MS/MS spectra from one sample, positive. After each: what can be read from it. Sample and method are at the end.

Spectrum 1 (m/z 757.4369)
{"Mz": [746.224, 415.322, 397.310, 357.278, 207.138, 201.165, 195.138, 189.164, 184.073, 181.123, 161.133, 145.049, 127.039, 85.029], "relInt": [14, 15, 100, 14, 16, 13, 14, 22, 14, 10, 10, 23, 11, 30], "label": ["", "C27H43O3+", "C27H41O2+", "C24H37O2+", "C13H19O2+", "C15H21+", "C12H19O2+", "C14H21+", "C9H12O4+•", "C11H17O2+", "C12H17+", "C6H9O4+", "C6H7O3+", "C4H5O2+"]}
Assignment: Ion formula probably C39H65O14+. (p = 0.81). Retention 6.2 min.

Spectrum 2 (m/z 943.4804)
{"Mz": [607.075, 563.320, 549.184, 483.235, 463.267, 414.713, 409.160, 305.028, 76.008], "relInt": [6, 11, 7, 100, 6, 4, 5, 5, 4], "label": ["", "", "", "C26H36NaO7+", "C24H40NaO7+", "", "C31H21O+", "C12H10NaO8+", ""]}
Assignment: Ion formula probably C52H72NaO14+. (p = 0.68). Retention 8.0 min.

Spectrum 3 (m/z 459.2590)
{"Mz": [335.660, 223.132, 205.122, 187.112, 177.127, 163.112, 121.065], "relInt": [7, 32, 100, 5, 7, 6, 19], "label": ["", "C13H19O3+", "C13H17O2+", "C13H15O+", "C12H17O+", "C11H15O+", "C8H9O+"]}
Assignment: Ion formula probably C23H39O9+. This ion alone may not settle the call. (p = 0.78). Retention 6.5 min.

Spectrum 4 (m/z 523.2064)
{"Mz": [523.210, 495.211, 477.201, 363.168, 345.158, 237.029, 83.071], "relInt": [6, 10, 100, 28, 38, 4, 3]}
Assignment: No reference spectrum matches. Candidate ion formulas, none certain: C28H31N2O8+, score 0.40. Neutral losses: CH2O2 to 477.201. Retention 5.9 min.

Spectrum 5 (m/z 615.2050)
{"Mz": [615.206, 487.085, 313.163, 269.285, 185.042, 82.912, 56.918], "relInt": [100, 24, 61, 7, 18, 8, 5], "label": ["C29H36NaO13+ precursor", "C21H20NaO12+", "C14H26NaO6+", "", "C6H10NaO5+", "", ""]}
Assignment: C29H36NaO13+; most likely C29H36O13 as [M+Na]+. No structure assigned. (p = 0.75). Retention 6.5 min.

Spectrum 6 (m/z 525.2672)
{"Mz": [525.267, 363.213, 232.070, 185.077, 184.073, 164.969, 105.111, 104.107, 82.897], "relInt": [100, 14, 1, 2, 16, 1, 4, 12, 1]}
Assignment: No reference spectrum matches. No confident formula. Neutral losses: C6H10O5 to 363.213. Fragments with one fitting formula: 104.107 C5H14NO+. Often a marker: 104.107 (choline); isomers are possible. Retention 7.3 min.

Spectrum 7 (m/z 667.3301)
{"Mz": [667.329, 347.095, 335.714, 335.654, 254.010, 73.874, 72.013], "relInt": [100, 33, 5, 13, 4, 3, 3], "label": ["C32H52NaO13+ precursor", "C12H20NaO10+", "", "", "", "", ""]}
Assignment: Ion formula probably C32H52NaO13+. (p = 0.74). Retention 6.3 min.

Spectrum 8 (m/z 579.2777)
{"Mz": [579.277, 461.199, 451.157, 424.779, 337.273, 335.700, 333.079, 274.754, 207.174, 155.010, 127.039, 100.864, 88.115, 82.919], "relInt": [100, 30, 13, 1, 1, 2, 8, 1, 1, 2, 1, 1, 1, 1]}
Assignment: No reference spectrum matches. Candidate ion formulas, none certain: C28H44NaO11+, score 0.49. Retention 7.2 min.

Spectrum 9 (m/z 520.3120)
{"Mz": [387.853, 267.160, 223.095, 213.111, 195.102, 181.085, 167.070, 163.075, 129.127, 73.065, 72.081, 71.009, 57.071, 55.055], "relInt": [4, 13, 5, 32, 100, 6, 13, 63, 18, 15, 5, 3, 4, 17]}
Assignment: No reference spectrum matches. No confident formula. Fragments with one fitting formula: 73.065 C4H9O+, 55.055 C4H7+. Retention 7.3 min.

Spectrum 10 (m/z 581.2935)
{"Mz": [581.293, 554.957, 453.172, 387.802, 335.706, 304.731, 177.171, 110.050, 66.093], "relInt": [100, 3, 25, 2, 11, 3, 2, 2, 2], "label": ["C28H46NaO11+ precursor", "", "C20H30NaO10+", "", "", "", "", "", ""]}
Assignment: C28H46NaO11+; most likely C28H46O11 as [M+Na]+. No structure assigned. This scan alone may not settle the call. (p = 0.91). Retention 7.0 min.

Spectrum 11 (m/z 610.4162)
{"Mz": [577.259, 570.840, 448.365, 430.352, 412.342, 355.070, 335.668, 288.254, 239.094, 234.257, 160.133, 120.943, 91.058, 82.925], "relInt": [3, 3, 22, 100, 12, 13, 5, 10, 4, 3, 6, 3, 3, 3], "label": ["", "", "C24H50NO6+", "C24H48NO5+", "C24H46NO4+", "", "", "C16H34NO3+", "", "", "C8H18NO2+", "", "", ""]}
Assignment: Ion formula probably C30H60NO11+. (p = 0.79). Retention 6.1 min.
Candidates for C30H59NO11 [M+H]+, with the chance of each: CCCCCCCCCCCCCCCCCCNC(=O)C(O)C(O)C(OC1OC(CO)C(O)C(O)C1O)C(O)CO (0.16) | CCCCCCCCCCCCCCCCCCNC(=O)C(O)C(OC1OC(CO)C(O)C(O)C1O)C(O)C(O)CO (0.04) | CCCCCCCCCCCCCCCCCCNC(=O)C(O)C(O)C(O)C(O)COC1OC(CO)C(O)C(O)C1O (0.04) | CCCCCCCCCN(CC(O)C(O)C(OC1OC(CO)C(O)C(O)C1O)C(O)CO)C(=O)CCCCCCCC (0.03) | other (0.73)

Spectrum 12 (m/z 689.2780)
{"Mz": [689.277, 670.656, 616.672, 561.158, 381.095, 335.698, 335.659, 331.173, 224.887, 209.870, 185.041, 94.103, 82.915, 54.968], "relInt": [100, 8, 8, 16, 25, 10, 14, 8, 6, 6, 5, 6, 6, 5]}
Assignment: Ion formula probably C33H46NaO14+. Retention 6.6 min.

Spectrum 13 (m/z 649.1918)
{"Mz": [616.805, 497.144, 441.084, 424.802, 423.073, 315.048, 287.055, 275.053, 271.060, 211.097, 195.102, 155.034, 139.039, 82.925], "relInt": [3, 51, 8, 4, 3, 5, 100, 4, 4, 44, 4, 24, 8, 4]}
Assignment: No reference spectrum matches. Candidate ion formulas, none certain: C34H33O13+, score 0.76. The first would be C34H32O13 as [M+H]+. Assuming C34H33O13+: peaks explained: 497.144 C26H25O10+, 441.084 C22H17O10+, 287.055 C15H11O6+, 271.060 C15H11O5+, 211.097 C11H15O4+, 155.034 C7H7O4+, 139.039 C7H7O3+. Retention 6.1 min.

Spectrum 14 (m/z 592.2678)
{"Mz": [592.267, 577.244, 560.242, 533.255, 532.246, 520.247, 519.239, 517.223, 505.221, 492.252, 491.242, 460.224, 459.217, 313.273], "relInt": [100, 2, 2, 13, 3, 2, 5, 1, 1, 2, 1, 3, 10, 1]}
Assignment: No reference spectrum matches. Candidate ion formulas, none certain: C37H38NO6+, score 0.09. Neutral losses: CH4O to 560.242, C2H4O2 to 532.246, C5H8O4 to 460.224. Retention 8.3 min.

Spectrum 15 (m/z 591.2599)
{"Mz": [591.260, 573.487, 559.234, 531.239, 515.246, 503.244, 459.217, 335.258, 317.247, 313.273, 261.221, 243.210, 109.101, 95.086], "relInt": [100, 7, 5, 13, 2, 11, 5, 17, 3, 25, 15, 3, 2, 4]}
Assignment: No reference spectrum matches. Candidate ion formulas, none certain: C34H39O9+, score 0.41; C22H43N2O16+, score 0.14. Neutral losses: CH4O to 559.234, C2H4O2 to 531.239, C5H8O4 to 459.217. Fragments with one fitting formula: 109.101 C8H13+, 95.086 C7H11+. Retention 8.3 min.

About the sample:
Species: Vaccinium macrocarpon
MS platform: Orbitrap Fusion
Material: leaf
Setting: botanical garden, adult live plants
Title: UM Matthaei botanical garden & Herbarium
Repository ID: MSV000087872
